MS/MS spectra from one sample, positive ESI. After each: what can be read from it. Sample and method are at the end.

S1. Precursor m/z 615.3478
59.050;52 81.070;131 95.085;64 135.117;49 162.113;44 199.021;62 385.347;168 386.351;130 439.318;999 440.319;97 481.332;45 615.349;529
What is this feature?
[M+Na]+ of C33H52O9; a weak lead is C=C1CCC(O)CC1=CC=C1CCCC2(C)C1CCC2C(C)CCC(OC1OC(C(=O)O)C(O)C(O)C1O)C(C)(C)O or something close to it. Elutes at 282 s.
Structure candidates for C33H52O9 [M+Na]+, most likely first: 34% C=C1CCC(O)CC1=CC=C1CCCC2(C)C1CCC2C(C)CCC(OC1OC(C(=O)O)C(O)C(O)C1O)C(C)(C)O | 66% not listed
Peaks: 59.050 C3H7O+ | 81.070 C6H9+ | 95.085 C7H11+ | 135.117 C10H15+ | 199.021 C6H8NaO6+ | 385.347 C27H45O+ | 439.318 C27H44NaO3+ | 615.349 C33H52NaO9+ precursor

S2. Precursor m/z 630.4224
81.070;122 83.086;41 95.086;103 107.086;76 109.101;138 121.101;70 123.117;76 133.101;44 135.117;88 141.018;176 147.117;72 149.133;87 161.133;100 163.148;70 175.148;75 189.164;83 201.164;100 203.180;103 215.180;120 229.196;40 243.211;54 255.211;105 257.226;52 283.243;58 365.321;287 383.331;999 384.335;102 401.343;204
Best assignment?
Ion C33H60NO10+, likely [M+NH4]+ of C33H56O10; structure open. Elutes at 260 s.

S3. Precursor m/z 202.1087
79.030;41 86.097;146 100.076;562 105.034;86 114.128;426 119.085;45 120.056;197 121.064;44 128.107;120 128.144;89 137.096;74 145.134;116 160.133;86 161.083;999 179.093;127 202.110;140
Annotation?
The ion is C10H12N5+. Elutes at 362 s.

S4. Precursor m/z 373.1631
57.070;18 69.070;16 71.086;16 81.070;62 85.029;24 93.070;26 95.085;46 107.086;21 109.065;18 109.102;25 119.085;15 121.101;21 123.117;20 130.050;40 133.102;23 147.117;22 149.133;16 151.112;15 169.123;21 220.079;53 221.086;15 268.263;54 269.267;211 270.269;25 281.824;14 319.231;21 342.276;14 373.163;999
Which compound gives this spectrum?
By mass alone: 169.123 C10H17O2+, 149.133 C11H17+, 147.117 C11H15+, 133.102 C10H13+, 130.050 C5H8NO3+, 123.117 C9H15+, 121.101 C9H13+, 119.085 C9H11+, 109.102 C8H13+, 107.086 C8H11+, 95.085 C7H11+, 93.070 C7H9+, 85.029 C4H5O2+, 81.070 C6H9+, 71.086 C5H11+, 69.070 C5H9+, 57.070 C4H9+. No formula scored well. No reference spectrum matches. Elutes at 287 s.

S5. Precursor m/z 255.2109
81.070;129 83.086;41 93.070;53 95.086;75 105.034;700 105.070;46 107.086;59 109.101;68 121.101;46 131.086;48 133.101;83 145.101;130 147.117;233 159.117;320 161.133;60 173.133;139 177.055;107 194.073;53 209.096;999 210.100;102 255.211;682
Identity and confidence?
Best ion formula, uncertain: C19H27+. Some main peaks are unassigned, so the spectrum may be mixed. Elutes at 294 s.

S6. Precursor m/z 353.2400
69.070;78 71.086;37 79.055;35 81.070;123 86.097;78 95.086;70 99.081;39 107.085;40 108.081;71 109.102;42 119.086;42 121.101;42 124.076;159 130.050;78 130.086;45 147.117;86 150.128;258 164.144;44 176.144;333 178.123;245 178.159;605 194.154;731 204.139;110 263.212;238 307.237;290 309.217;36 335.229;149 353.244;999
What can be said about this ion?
Neutral losses: H2O to 335.229. Formula candidates: C14H33N4O6+ (87% of fragment height). The first would be C14H32N4O6 as [M+H]+. Under C14H33N4O6+: peaks explained: 335.229 C14H31N4O5+, 204.139 C13H18NO+, 194.154 C12H20NO+, 178.159 C12H20N+, 178.123 C11H16NO+, 176.144 C12H18N+, 164.144 C11H18N+, 150.128 C10H16N+, 147.117 C11H15+, 130.086 C6H12NO2+, 130.050 C5H8NO3+, 124.076 C7H10NO+, 121.101 C9H13+, 119.086 C9H11+, 109.102 C8H13+, 108.081 C7H10N+, 107.085 C8H11+, 99.081 C6H11O+, 95.086 C7H11+, 86.097 C5H12N+, 81.070 C6H9+, 79.055 C6H7+, 71.086 C5H11+, 69.070 C5H9+. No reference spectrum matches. Elutes at 284 s.

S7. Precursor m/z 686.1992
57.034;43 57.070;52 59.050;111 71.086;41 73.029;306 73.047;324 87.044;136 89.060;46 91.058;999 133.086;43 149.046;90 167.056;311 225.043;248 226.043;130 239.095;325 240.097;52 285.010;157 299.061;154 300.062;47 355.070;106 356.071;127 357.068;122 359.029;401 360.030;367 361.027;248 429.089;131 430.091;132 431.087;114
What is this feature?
Reads as siloxane background ion. Elutes at 411 s.

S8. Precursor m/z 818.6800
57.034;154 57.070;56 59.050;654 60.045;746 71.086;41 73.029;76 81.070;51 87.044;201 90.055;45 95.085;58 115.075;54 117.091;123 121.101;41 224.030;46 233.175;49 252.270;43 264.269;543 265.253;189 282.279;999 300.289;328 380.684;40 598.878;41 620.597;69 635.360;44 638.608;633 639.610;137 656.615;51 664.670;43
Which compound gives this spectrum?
By mass alone: 117.091 C6H13O2+, 95.085 C7H11+, 87.044 C4H7O2+, 81.070 C6H9+, 73.029 C3H5O2+, 60.045 C2H6NO+, 59.050 C3H7O+, 57.070 C4H9+, 57.034 C3H5O+. No formula scored well. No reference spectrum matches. Elutes at 407 s.

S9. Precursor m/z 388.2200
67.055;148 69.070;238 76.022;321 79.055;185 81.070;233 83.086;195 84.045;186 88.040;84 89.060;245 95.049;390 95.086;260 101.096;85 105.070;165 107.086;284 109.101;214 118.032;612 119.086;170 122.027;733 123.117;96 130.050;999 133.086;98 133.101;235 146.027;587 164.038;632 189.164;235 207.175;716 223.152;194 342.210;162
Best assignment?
By mass alone: 133.101 C10H13+, 130.050 C5H8NO3+, 123.117 C9H15+, 119.086 C9H11+, 109.101 C8H13+, 107.086 C8H11+, 105.070 C8H9+, 101.096 C6H13O+, 95.086 C7H11+, 95.049 C6H7O+, 89.060 C4H9O2+, 88.040 C3H6NO2+, 84.045 C4H6NO+, 83.086 C6H11+, 81.070 C6H9+, 79.055 C6H7+, 69.070 C5H9+, 67.055 C5H7+. Possible markers: 89.060 (polyethylene glycol unit), 84.045 (glutamate or glutamine fragment). No formula scored well. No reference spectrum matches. Elutes at 300 s.

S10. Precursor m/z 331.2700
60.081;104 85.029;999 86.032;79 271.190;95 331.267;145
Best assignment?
By mass alone: 85.029 C4H5O2+, 60.081 C3H10N+. Possible markers: 85.029 (the acylcarnitine marker). Formula candidates: C16H35N4O3+ (86% of fragment height). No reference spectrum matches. Elutes at 253 s.

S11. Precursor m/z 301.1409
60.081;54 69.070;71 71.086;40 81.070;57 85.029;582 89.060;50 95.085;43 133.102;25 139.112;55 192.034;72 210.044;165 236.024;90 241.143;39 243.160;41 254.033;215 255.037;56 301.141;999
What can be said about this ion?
Ion C16H22NaO4+, likely [M+Na]+ of C16H22O4; structure open. Elutes at 286 s.
Peaks: 69.070 C5H9+ | 71.086 C5H11+ | 81.070 C6H9+ | 85.029 C4H5O2+ | 95.085 C7H11+ | 133.102 C10H13+ | 139.112 C9H15O+ | 241.143 C13H21O4+ loss of C3HNa | 301.141 C16H22NaO4+ precursor

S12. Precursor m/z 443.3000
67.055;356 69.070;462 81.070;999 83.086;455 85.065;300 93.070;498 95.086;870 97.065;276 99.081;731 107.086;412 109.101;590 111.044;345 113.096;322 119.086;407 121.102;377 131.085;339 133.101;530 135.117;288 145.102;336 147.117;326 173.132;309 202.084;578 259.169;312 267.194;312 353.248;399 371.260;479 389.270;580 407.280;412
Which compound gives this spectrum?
Best ion formula, uncertain: C24H43O7+. A better scan would help confirm this. Elutes at 254 s.
Peaks: 67.055 C5H7+ | 69.070 C5H9+ | 81.070 C6H9+ | 83.086 C6H11+ | 85.065 C5H9O+ | 93.070 C7H9+ | 95.086 C7H11+ | 97.065 C6H9O+ | 99.081 C6H11O+ | 107.086 C8H11+ | 109.101 C8H13+ | 111.044 C6H7O2+ | 113.096 C7H13O+ | 119.086 C9H11+ | 121.102 C9H13+ | 131.085 C10H11+ | 133.101 C10H13+ | 135.117 C10H15+ | 145.102 C11H13+ | 147.117 C11H15+ | 173.132 C13H17+ | 353.248 C24H33O2+ loss of H10O5 | 371.260 C24H35O3+ loss of H8O4 | 389.270 C24H37O4+ loss of 3 H2O | 407.280 C24H39O5+ loss of 2 H2O

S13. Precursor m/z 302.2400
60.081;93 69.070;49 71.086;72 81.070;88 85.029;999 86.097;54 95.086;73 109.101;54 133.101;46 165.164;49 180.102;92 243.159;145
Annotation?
By mass alone: 95.086 C7H11+, 86.097 C5H12N+, 85.029 C4H5O2+, 81.070 C6H9+, 71.086 C5H11+, 60.081 C3H10N+. Possible markers: 85.029 (the acylcarnitine marker). No formula scored well. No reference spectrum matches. Elutes at 269 s.

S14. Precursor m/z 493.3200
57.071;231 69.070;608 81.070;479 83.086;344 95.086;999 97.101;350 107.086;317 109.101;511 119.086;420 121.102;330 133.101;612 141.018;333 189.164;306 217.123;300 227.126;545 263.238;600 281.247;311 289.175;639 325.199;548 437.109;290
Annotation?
By mass alone: 133.101 C10H13+, 121.102 C9H13+, 119.086 C9H11+, 109.101 C8H13+, 107.086 C8H11+, 97.101 C7H13+, 95.086 C7H11+, 83.086 C6H11+, 81.070 C6H9+, 69.070 C5H9+, 57.071 C4H9+. No formula scored well. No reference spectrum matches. Elutes at 288 s.

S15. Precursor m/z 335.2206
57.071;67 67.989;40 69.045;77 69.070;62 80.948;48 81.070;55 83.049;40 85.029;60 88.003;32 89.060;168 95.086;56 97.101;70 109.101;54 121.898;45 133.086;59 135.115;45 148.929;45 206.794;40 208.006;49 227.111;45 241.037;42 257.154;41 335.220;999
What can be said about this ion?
By mass alone: 133.086 C6H13O3+, 109.101 C8H13+, 97.101 C7H13+, 95.086 C7H11+, 89.060 C4H9O2+, 85.029 C4H5O2+, 83.049 C5H7O+, 81.070 C6H9+, 69.070 C5H9+, 69.045 C3H5N2+, 57.071 C4H9+. Possible markers: 133.086 (polyethylene glycol unit), 89.060 (polyethylene glycol unit). No formula scored well. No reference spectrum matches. Elutes at 316 s.

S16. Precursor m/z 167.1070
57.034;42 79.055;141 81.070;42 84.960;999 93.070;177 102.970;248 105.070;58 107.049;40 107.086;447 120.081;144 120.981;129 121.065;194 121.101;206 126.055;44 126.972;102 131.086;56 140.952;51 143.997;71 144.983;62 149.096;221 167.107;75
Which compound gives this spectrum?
Neutral losses: H2O to 149.096, CH2O2 to 121.101, C2H6O to 121.065, C2H4O2 to 107.086. By mass alone: 149.096 C10H13O+, 121.101 C9H13+, 121.065 C8H9O+, 120.081 C8H10N+, 107.086 C8H11+, 105.070 C8H9+, 93.070 C7H9+, 79.055 C6H7+. No formula scored well. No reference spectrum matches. Elutes at 313 s.

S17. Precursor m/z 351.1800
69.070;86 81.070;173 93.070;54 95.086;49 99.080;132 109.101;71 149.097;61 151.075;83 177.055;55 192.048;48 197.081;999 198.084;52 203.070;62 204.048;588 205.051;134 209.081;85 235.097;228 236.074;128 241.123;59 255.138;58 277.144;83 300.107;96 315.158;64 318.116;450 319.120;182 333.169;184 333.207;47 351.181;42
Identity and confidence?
Best ion formula, uncertain: C19H27O6+. Elutes at 287 s.
Peaks: 69.070 C5H9+ | 81.070 C6H9+ | 93.070 C7H9+ | 95.086 C7H11+ | 99.080 C6H11O+ | 109.101 C8H13+ | 149.097 C10H13O+ | 151.075 C9H11O2+ | 177.055 C10H9O3+ | 197.081 C10H13O4+ | 203.070 C12H11O3+ | 209.081 C11H13O4+ | 235.097 C13H15O4+ | 241.123 C16H17O2+ | 255.138 C17H19O2+ loss of C2H8O4 | 277.144 C16H21O4+ loss of C3H6O2 | 315.158 C19H23O4+ loss of 2 H2O | 333.169 C19H25O5+ loss of H2O | 351.181 C19H27O6+ precursor

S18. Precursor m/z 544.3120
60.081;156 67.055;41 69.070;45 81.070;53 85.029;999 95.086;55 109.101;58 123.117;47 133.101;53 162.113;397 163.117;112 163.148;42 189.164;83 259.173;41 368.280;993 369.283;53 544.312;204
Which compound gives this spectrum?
Ion C27H46NO10+, likely [M+H]+ of C27H45NO10; structure open. Elutes at 252 s.
Peaks: 60.081 C3H10N+ | 67.055 C5H7+ | 69.070 C5H9+ | 81.070 C6H9+ | 85.029 C4H5O2+ | 95.086 C7H11+ | 109.101 C8H13+ | 123.117 C9H15+ | 133.101 C10H13+ | 162.113 C7H16NO3+ | 163.148 C12H19+ | 189.164 C14H21+ | 368.280 C21H38NO4+ | 544.312 C27H46NO10+ precursor

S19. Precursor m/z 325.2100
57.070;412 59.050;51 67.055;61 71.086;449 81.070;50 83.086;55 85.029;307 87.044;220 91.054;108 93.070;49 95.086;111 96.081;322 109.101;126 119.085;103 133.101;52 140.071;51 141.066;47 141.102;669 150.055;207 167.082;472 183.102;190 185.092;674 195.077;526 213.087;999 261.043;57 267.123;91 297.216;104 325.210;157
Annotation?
Neutral losses: CO to 297.216. By mass alone: 119.085 C9H11+, 109.101 C8H13+, 96.081 C6H10N+, 95.086 C7H11+, 91.054 C7H7+, 87.044 C4H7O2+, 85.029 C4H5O2+, 83.086 C6H11+, 81.070 C6H9+, 71.086 C5H11+, 67.055 C5H7+, 59.050 C3H7O+, 57.070 C4H9+. No formula scored well. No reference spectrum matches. Elutes at 298 s.

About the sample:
Sample origin: Homo sapiens
Instrument: Q Exactive
Preparation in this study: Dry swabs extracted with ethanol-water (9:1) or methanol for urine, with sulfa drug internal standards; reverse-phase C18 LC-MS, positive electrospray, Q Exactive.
This injection: extract: methanol; method: C18 positive ESI, Q Exactive; material: urine; clinical group: healthy
Data set: Amerindians UrbanizationGradient
Keywords: feces, urine, skin, urban
